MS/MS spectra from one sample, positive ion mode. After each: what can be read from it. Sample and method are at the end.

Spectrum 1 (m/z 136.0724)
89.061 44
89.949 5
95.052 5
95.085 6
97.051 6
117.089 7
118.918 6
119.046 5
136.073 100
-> Neutral losses: NH3 to 119.046. Observed at 0.9 min.

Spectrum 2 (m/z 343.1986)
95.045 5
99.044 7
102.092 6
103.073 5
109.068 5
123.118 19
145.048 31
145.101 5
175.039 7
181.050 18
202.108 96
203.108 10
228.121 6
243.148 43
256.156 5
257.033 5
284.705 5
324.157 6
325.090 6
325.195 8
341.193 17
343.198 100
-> Small ions: 145.101 C11H13+, 102.092 C5H12NO+, 99.044 C5H7O2+. Observed at 2.4 min.

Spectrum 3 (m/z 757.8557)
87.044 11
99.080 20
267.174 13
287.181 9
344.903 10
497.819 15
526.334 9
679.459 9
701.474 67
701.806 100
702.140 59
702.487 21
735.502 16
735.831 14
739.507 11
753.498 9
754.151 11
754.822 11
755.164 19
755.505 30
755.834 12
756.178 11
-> Small ions: 99.080 C6H11O+, 87.044 C4H7O2+. Observed at 9.7 min.

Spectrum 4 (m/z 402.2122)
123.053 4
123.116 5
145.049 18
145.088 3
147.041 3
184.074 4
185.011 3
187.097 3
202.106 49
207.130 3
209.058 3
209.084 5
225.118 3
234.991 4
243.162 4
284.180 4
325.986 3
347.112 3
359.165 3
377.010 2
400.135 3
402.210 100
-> Ion C19H32NO8+, likely [M+H]+ of C19H31NO8; structure open. This scan alone may not settle the call. Confidence 0.92. Observed at 1.9 min.
Structure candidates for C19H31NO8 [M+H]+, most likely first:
- CC1(C)CC(OC(=O)CCC(=O)O)CC(C)(C)N1CCOC(=O)CCC(=O)O (in silico) 20%
- not listed 80%
Annotated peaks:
- 123.116: C9H15+
- 145.049: C6H9O4+
- 187.097: C9H15O4+
- 202.106: C9H16NO4+
- 402.210: precursor

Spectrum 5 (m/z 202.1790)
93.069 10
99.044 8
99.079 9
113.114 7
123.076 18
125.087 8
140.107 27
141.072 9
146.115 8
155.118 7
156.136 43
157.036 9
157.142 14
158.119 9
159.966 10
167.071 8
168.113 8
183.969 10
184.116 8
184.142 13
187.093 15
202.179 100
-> Unknown. Observed at 1.8 min.
